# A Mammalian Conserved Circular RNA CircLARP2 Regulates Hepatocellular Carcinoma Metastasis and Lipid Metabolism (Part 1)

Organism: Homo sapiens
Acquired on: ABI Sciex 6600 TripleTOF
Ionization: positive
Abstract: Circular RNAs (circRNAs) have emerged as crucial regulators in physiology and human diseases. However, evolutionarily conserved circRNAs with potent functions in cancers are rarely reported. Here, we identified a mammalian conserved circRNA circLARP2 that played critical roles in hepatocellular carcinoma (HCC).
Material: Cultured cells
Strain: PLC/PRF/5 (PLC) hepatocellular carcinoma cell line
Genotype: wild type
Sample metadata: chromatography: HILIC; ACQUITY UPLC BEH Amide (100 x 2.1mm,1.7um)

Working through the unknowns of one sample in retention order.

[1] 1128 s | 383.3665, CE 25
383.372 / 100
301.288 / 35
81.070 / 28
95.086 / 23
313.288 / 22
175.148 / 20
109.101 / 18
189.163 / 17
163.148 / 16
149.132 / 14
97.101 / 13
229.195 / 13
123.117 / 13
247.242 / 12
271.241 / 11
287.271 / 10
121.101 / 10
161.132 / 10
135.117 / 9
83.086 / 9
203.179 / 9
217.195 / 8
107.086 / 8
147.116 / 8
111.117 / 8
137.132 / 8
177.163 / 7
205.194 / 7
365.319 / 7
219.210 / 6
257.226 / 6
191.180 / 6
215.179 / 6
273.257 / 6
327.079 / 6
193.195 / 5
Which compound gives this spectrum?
Composition C28H47+; not identified further.
Peak formulas, by exact mass: m/z 313.288 C23H37+ (loss of C5H10); m/z 273.257 C20H33+; m/z 271.241 C20H31+; m/z 257.226 C19H29+; m/z 247.242 C18H31+; m/z 229.195 C17H25+; m/z 217.195 C16H25+; m/z 215.179 C16H23+; m/z 203.179 C15H23+; m/z 193.195 C14H25+; m/z 191.180 C14H23+; m/z 189.163 C14H21+; m/z 177.163 C13H21+; m/z 175.148 C13H19+; m/z 163.148 C12H19+; m/z 161.132 C12H17+; m/z 149.132 C11H17+; m/z 147.116 C11H15+; m/z 137.132 C10H17+; m/z 135.117 C10H15+; m/z 123.117 C9H15+; m/z 121.101 C9H13+; m/z 111.117 C8H15+; m/z 109.101 C8H13+; m/z 107.086 C8H11+; m/z 97.101 C7H13+; m/z 95.086 C7H11+; m/z 83.086 C6H11+; m/z 81.070 C6H9+

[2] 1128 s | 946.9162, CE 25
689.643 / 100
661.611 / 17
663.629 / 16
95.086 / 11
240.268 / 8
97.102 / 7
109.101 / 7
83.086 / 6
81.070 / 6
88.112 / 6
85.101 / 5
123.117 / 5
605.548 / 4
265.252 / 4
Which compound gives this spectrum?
Best ion formula, uncertain: C61H120NO5+. This ion alone may not settle the call.
Peak formulas, by exact mass: m/z 689.643 C45H85O4+; m/z 663.629 C43H83O4+; m/z 265.252 C18H33O+; m/z 240.268 C16H34N+; m/z 123.117 C9H15+; m/z 109.101 C8H13+; m/z 97.102 C7H13+; m/z 95.086 C7H11+; m/z 88.112 C5H14N+; m/z 85.101 C6H13+; m/z 83.086 C6H11+; m/z 81.070 C6H9+

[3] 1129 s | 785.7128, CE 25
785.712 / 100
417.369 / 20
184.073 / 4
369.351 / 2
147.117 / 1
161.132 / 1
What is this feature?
Likely the lipid CE 26:1 (C53H94O2, [M+Na]+).
Peak formulas, by exact mass: m/z 785.712 precursor; m/z 417.369 C26H50NaO2+; m/z 369.351 C27H45+; m/z 161.132 C12H17+; m/z 147.117 C11H15+

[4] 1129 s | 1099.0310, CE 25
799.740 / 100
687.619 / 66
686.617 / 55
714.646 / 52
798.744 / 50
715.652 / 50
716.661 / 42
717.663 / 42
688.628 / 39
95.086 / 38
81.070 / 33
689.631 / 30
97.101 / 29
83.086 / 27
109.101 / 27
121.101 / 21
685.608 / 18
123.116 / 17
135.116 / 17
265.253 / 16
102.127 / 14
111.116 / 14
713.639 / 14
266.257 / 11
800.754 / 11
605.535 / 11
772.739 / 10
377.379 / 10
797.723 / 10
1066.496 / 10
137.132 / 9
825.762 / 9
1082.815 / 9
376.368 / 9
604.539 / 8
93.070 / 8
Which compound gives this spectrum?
Best ion formula, uncertain: C71H136NO6+. A better scan would help confirm this.
Peak formulas, by exact mass: m/z 799.740 C52H97NO4+•; m/z 798.744 C53H98O4+•; m/z 772.739 C47H98NO6+; m/z 717.663 C46H87NO4+•; m/z 689.631 C44H83NO4+•; m/z 377.379 C26H49O+; m/z 265.253 C18H33O+; m/z 137.132 C10H17+; m/z 135.116 C10H15+; m/z 123.116 C9H15+; m/z 121.101 C9H13+; m/z 111.116 C8H15+; m/z 109.101 C8H13+; m/z 97.101 C7H13+; m/z 95.086 C7H11+; m/z 93.070 C7H9+; m/z 83.086 C6H11+; m/z 81.070 C6H9+

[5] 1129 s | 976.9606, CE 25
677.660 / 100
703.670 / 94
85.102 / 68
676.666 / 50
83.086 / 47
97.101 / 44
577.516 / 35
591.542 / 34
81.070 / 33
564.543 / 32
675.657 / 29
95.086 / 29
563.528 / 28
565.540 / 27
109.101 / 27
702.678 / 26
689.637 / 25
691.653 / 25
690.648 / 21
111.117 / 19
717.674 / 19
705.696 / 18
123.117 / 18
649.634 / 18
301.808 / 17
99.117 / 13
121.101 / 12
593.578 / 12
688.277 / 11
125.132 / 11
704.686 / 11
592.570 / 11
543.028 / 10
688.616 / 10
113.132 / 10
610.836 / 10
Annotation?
Best ion formula, uncertain: C63H126NO5+.

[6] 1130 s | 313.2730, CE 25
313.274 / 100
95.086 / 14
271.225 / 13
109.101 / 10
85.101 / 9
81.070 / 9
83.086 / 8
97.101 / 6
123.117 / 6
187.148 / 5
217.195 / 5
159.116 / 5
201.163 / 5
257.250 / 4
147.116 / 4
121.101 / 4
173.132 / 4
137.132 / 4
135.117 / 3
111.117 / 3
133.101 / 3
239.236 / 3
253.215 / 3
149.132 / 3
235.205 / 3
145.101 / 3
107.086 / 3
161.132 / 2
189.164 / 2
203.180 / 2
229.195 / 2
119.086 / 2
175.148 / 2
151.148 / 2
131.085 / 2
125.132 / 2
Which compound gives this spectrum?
A weak lead: MG 16:0, C19H38O4, [M+H-H2O]+.
Peak formulas, by exact mass: m/z 313.274 precursor; m/z 235.205 C16H27O+ (loss of C3H10O2); m/z 229.195 C17H25+ (loss of C2H12O3); m/z 217.195 C16H25+ (loss of C3H12O3); m/z 161.132 C12H17+; m/z 159.116 C12H15+; m/z 151.148 C11H19+; m/z 149.132 C11H17+; m/z 147.116 C11H15+; m/z 145.101 C11H13+; m/z 137.132 C10H17+; m/z 135.117 C10H15+; m/z 133.101 C10H13+; m/z 131.085 C10H11+; m/z 125.132 C9H17+; m/z 123.117 C9H15+; m/z 121.101 C9H13+; m/z 119.086 C9H11+; m/z 111.117 C8H15+; m/z 109.101 C8H13+; m/z 107.086 C8H11+; m/z 97.101 C7H13+; m/z 95.086 C7H11+; m/z 85.101 C6H13+; m/z 83.086 C6H11+; m/z 81.070 C6H9+

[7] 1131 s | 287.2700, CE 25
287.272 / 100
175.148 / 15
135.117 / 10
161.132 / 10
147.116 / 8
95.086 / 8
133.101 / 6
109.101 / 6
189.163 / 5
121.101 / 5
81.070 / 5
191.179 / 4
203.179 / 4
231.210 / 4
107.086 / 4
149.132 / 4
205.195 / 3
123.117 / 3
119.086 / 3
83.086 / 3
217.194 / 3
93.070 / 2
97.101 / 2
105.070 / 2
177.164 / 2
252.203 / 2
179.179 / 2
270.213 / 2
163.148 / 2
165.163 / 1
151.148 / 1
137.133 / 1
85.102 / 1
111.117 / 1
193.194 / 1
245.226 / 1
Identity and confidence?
Low-mass fragments fit 165.163 C12H21+, 137.133 C10H17+, 123.117 C9H15+, 111.117 C8H15+, 109.101 C8H13+, 97.101 C7H13+, 95.086 C7H11+, 85.102 C6H13+, 83.086 C6H11+, 81.070 C6H9+. No confident formula. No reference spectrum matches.

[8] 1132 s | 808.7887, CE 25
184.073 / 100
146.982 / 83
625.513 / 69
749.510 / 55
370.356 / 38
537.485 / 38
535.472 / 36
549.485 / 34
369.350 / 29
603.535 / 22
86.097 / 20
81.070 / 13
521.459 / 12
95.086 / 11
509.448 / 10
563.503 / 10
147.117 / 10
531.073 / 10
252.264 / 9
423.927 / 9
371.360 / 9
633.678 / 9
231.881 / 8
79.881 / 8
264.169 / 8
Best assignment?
Low-mass fragments fit 147.117 C11H15+, 95.086 C7H11+, 86.097 C5H12N+, 81.070 C6H9+. No confident formula. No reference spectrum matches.
